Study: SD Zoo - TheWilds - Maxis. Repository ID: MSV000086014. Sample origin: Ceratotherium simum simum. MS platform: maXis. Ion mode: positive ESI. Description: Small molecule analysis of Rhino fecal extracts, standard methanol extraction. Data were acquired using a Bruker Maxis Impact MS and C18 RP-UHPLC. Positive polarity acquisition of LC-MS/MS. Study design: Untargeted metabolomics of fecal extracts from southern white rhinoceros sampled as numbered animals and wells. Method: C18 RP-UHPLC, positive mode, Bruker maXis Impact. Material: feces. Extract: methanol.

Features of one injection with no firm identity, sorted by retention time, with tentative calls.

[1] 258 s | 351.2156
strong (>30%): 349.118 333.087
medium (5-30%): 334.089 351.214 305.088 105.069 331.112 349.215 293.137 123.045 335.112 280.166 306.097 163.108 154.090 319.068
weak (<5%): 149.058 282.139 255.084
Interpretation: By mass alone: 163.108 C6H15N2O3+, 105.069 C8H9+. No confident formula. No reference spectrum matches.

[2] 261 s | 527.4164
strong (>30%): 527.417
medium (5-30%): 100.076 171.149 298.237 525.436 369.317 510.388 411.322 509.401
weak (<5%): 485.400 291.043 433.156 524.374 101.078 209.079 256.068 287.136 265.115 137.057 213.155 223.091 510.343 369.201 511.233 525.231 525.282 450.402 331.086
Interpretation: C28H55N4O5+; most likely C28H54N4O5 as [M+H]+. No structure assigned. A better scan would help confirm this. (p = 0.90).
Peak assignments: 100.076: C5H10NO+; 171.149: C9H19N2O+; 209.079: C9H11N3O3+•; 287.136: C11H19N4O5+; 298.237: C17H32NO3+; 411.322: C23H43N2O4+ loss of C5H12N2O; 510.388: C28H52N3O5+ loss of NH3; 527.417: C28H55N4O5+ precursor

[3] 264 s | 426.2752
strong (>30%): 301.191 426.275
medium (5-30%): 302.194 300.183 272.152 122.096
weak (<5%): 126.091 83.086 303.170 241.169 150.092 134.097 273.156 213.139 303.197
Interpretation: Best ion formula, uncertain: C25H36N3O3+. (p = 0.69).
Peak assignments: 122.096: C8H12N+; 126.091: C7H12NO+; 272.152: C16H20N2O2+•; 300.183: C18H24N2O2+•; 301.191: C18H25N2O2+ loss of C7H11NO; 426.275: C25H36N3O3+ precursor

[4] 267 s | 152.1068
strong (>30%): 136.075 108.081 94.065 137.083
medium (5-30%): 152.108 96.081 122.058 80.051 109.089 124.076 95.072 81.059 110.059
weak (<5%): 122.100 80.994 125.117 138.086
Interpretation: C9H14NO+; most likely C9H13NO as [M+H]+. No structure assigned. Likely class: Pyridines and derivatives. (p = 0.87).
Peak assignments: 94.065: C6H8N+ loss of C3H6O; 96.081: C6H10N+ loss of C3H4O; 108.081: C7H10N+ loss of C2H4O; 124.076: C7H10NO+ loss of C2H4; 136.075: C8H10NO+ loss of CH4; 137.083: C8H11NO+•; 152.108: C9H14NO+ precursor

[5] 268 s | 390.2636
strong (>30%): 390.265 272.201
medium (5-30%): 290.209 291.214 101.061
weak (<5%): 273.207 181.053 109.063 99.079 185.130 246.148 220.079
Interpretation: Best ion formula, uncertain: C23H36NO4+. A better scan would help confirm this. (p = 0.87).
Peak assignments: 101.061: C5H9O2+; 246.148: C15H20NO2+ loss of C8H16O2; 272.201: C18H26NO+ loss of C5H10O3; 390.265: C23H36NO4+ precursor

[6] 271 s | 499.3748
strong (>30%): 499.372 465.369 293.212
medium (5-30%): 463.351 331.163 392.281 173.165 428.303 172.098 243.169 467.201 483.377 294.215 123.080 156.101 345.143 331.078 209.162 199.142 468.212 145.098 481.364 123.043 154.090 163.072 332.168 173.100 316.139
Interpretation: Best ion formula, uncertain: C27H51N2O6+. A better scan would help confirm this.

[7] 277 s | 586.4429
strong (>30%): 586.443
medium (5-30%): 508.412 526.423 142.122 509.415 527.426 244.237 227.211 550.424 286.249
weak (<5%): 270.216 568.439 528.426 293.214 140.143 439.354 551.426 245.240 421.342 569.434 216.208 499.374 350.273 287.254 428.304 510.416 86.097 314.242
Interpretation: Mass differences fit C2H4O2 to 526.423. By mass alone: 140.143 C9H18N+. Tentative formulas, best first: C31H60N3O7+ 0.32. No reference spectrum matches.

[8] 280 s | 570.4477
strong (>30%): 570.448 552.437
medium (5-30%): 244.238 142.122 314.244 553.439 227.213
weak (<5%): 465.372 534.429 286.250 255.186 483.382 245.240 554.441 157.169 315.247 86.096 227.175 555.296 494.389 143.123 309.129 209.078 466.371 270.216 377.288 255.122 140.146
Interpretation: Best ion formula, uncertain: C31H60N3O6+. (p = 0.51).
Peak assignments: 86.096: C5H12N+; 142.122: C8H16NO+; 157.169: C9H21N2+; 227.175: C12H23N2O2+; 244.238: C13H30N3O+; 255.186: C17H23N2+; 286.250: C15H32N3O2+; 314.244: C16H32N3O3+; 465.372: C30H47N3O+•; 552.437: C31H58N3O5+ loss of H2O; 570.448: C31H60N3O6+ precursor

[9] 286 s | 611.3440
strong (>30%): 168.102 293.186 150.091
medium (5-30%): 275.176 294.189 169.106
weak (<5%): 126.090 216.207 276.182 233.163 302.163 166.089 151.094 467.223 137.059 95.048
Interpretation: Best ion formula, uncertain: C33H47N4O7+. A better scan would help confirm this. (p = 0.82).
Peak assignments: 126.090: C7H12NO+; 150.091: C9H12NO+; 168.102: C9H14NO2+; 275.176: C16H23N2O2+; 293.186: C16H25N2O3+

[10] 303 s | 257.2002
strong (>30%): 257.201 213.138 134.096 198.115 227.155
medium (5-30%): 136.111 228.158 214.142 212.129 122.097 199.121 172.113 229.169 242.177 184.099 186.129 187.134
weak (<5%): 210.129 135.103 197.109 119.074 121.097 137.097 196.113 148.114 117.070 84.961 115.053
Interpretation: [M+H]+ of C17H24N2; a weak lead is CCC1=C(C)C(=Cc2[nH]c(C)c(CC)c2C)N=C1C or something close to it. (p = 0.52).
Peak assignments: 122.097: C8H12N+ loss of C9H13N; 134.096: C9H12N+ loss of C8H13N; 172.113: C12H14N+ loss of C5H11N; 213.138: C14H17N2+ loss of C3H8; 227.155: C15H19N2+ loss of C2H6; 229.169: C15H21N2+ loss of C2H4; 242.177: C16H22N2+•; 257.201: C17H25N2+ precursor
Ranked candidates for C17H24N2 [M+H]+: CCC1=C(C)C(=Cc2[nH]c(C)c(CC)c2C)N=C1C: 31%; CCC1=C(C)C(C)=NC1=Cc1[nH]c(C)c(CC)c1C: 14%; CCC1=C(CC)C(=Cc2[nH]cc(CC)c2CC)N=C1: 6%; CCC1=C(C)C(C)=NC1=Cc1[nH]c(C)c(C)c1CC: 4%; something else: 45%

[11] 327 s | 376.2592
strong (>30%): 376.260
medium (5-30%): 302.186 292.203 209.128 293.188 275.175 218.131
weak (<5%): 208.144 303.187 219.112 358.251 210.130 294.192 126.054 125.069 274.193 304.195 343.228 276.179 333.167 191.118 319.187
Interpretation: Likely CC(C)(C)C(=O)Nc1cc(NC(=O)C(C)(C)C)cc(NC(=O)C(C)(C)C)c1 (C21H33N3O3, [M+H]+). Likely class: Benzene and substituted derivatives. (p = 0.70).
Peak assignments: 126.054: C6H8NO2+; 208.144: C11H18N3O+ loss of C10H16O2; 209.128: C11H17N2O2+ loss of C10H17NO; 218.131: C14H18O2+•; 219.112: C12H15N2O2+ loss of C9H19NO; 275.175: C16H23N2O2+ (piece *c1cc(NC(=O)C(C)(C)C)cc(NC(=O)C(C)(C)C)c1); 292.203: C18H28O3+•; 293.188: C19H23N3+•; 302.186: C17H24N3O2+ loss of C4H10O; 376.260: C21H34N3O3+ precursor
Ranked candidates for C21H33N3O3 [M+H]+: CC(C)(C)C(=O)Nc1cc(NC(=O)C(C)(C)C)cc(NC(=O)C(C)(C)C)c1: 70%; something else: 30%

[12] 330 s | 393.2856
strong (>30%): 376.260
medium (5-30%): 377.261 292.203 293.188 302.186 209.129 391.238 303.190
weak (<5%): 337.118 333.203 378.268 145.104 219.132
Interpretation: [M+NH4]+ of C21H33N3O3; best candidate, uncertain: CC(C)(C)C(=O)Nc1cc(NC(=O)C(C)(C)C)cc(NC(=O)C(C)(C)C)c1. Likely class: Benzene and substituted derivatives. (p = 0.66).
Peak assignments: 209.129: C11H17N2O2+ loss of C10H20N2O; 292.203: C18H28O3+•; 293.188: C19H23N3+•; 376.260: C21H34N3O3+ loss of NH3
Ranked candidates for C21H33N3O3 [M+NH4]+: CC(C)(C)C(=O)Nc1cc(NC(=O)C(C)(C)C)cc(NC(=O)C(C)(C)C)c1: 66%; N-[3,5-bis(2-methylbutanoylamino)phenyl]-2-methylbutanamide, CCC(C)C(=O)Nc1cc(NC(=O)C(C)CC)cc(NC(=O)C(C)CC)c1: 5%; something else: 29%

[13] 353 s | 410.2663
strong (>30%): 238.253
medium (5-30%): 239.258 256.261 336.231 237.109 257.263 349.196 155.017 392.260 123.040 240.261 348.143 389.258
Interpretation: C19H41NO6P+; most likely C19H40NO6P as [M+H]+. No structure assigned. A better scan would help confirm this. (p = 0.75).
Peak assignments: 238.253: C16H32N+ loss of C3H9O6P; 336.231: C16H35NO4P+ loss of C3H6O2

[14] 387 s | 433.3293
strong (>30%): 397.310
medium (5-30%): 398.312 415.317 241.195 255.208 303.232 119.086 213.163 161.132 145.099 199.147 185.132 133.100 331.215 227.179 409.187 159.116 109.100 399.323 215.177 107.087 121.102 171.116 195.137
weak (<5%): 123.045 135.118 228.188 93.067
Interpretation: The ion is C27H45O4+. Likely class: Steroids and steroid derivatives. A better scan would help confirm this. (p = 0.95).
Peak assignments: 119.086: C9H11+; 133.100: C10H13+; 161.132: C12H17+; 185.132: C14H17+; 199.147: C15H19+; 213.163: C16H21+; 227.179: C17H23+; 241.195: C18H25+ loss of C9H20O4; 303.232: C20H31O2+ loss of C7H14O2; 397.310: C27H41O2+ loss of 2 H2O
Ranked candidates: 3beta,4beta-dihydroxycholest-5-en-26-oate, CC(CCCC(C)C1CCC2C3CC=C4C(O)C(O)CCC4(C)C3CCC12C)C(=O)O as [M+H]+: 4%; trihydroxycholestanoic acid, CC(CCCC(C)C1CCC2C3C(O)CC4CC(O)CCC4(C)C3CC(O)C12C)C(=O)O as [M+H-H2O]+: 4%; CC(CCCC(C)C1CC(O)C2C3C(O)CC4CC(O)CCC4(C)C3CCC12C)C(=O)O as [M+H-H2O]+: 3%; CC(CCCC(C)C1C(O)CC2C3C(O)CC4CC(O)CCC4(C)C3CCC21C)C(=O)O as [M+H-H2O]+: 3%; something else: 86%

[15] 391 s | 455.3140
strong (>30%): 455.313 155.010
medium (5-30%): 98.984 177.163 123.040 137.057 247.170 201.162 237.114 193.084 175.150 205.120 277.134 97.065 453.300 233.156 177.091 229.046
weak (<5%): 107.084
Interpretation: Best ion formula, uncertain: C27H44NaO4+. A better scan would help confirm this. (p = 0.71).
Peak assignments: 97.065: C6H9O+; 137.057: C6H10NaO2+; 177.091: C11H13O2+; 177.163: C13H21+; 193.084: C9H14NaO3+; 205.120: C11H18NaO2+; 229.046: C11H10NaO4+; 247.170: C16H23O2+; 455.313: C27H44NaO4+ precursor
Ranked candidates for C27H44O4 [M+Na]+: Calcitetrol, C=C1C(=CC=C2CCCC3(C)C2CCC3C(C)CCC(O)C(C)(C)O)CC(O)CC1O: 14%; something else: 86%

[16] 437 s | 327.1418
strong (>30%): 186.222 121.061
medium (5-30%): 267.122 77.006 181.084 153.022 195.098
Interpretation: Mass differences fit C2H4O2 to 267.122, C6H10O4 to 181.084. No confident formula. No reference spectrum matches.

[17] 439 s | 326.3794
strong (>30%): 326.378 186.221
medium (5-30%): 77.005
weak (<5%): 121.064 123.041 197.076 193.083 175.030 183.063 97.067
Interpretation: [M]+ of C22H48N; a weak lead is Didecyl-dimethylammonium, CCCCCCCCCC[N+](C)(C)CCCCCCCCCC or something close to it. (p = 0.61).
Peak assignments: 186.221: C12H28N+ loss of C10H20; 326.378: C22H48N+ precursor
Ranked candidates for C22H48N [M]+: Didecyl-dimethylammonium, CCCCCCCCCC[N+](C)(C)CCCCCCCCCC: 61%; something else: 39%

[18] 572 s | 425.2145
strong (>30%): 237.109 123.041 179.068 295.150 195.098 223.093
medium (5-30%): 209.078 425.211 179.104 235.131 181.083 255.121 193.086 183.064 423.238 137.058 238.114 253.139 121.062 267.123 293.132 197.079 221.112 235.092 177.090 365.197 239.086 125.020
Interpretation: C20H34NaO8+; most likely C20H34O8 as [M+Na]+. No structure assigned. (p = 0.90).
Peak assignments: 121.062: C6H10NaO+; 125.020: C4H6NaO3+; 137.058: C6H10NaO2+; 177.090: C11H13O2+; 179.068: C8H12NaO3+; 179.104: C9H16NaO2+; 181.083: C8H14NaO3+; 183.064: C7H12NaO4+; 193.086: C11H13O3+; 195.098: C9H16NaO3+; 197.079: C8H14NaO4+; 209.078: C9H14NaO4+; 223.093: C10H16NaO4+; 237.109: C11H18NaO4+ loss of C9H16O4; 255.121: C11H20NaO5+ loss of C9H14O3; 267.123: C14H19O5+ loss of C6H15NaO3; 295.150: C14H24NaO5+ loss of C6H10O3; 365.197: C20H29O6+ loss of H5NaO2; 425.211: C20H34NaO8+ precursor

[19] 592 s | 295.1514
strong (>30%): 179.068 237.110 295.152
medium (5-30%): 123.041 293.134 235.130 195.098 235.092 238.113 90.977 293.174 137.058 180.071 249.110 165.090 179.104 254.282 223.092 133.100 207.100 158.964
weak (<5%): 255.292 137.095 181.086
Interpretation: C14H24NaO5+; most likely C14H24O5 as [M+Na]+. No structure assigned. A better scan would help confirm this. (p = 0.76).
Peak assignments: 133.100: C10H13+ loss of C4H11NaO5; 137.095: C9H13O+ loss of C5H11NaO4; 179.068: C8H12NaO3+ loss of C6H12O2; 179.104: C9H16NaO2+ loss of C5H8O3; 181.086: C10H13O3+ loss of C4H11NaO2; 195.098: C9H16NaO3+ loss of C5H8O2; 207.100: C10H16NaO3+ loss of C4H8O2; 235.130: C12H20NaO3+ loss of C2H4O2; 237.110: C11H18NaO4+ loss of C3H6O; 249.110: C12H18NaO4+ loss of C2H6O; 295.152: C14H24NaO5+ precursor
Ranked candidates for C14H24O5 [M+Na]+: CC(CC1COC(C)(C)O1)C1OC(C)(C)OC1C=O: 8%; CC=CC1OC(C)(C)OC1C(O)C1COC(C)(C)O1: 4%; something else: 88%
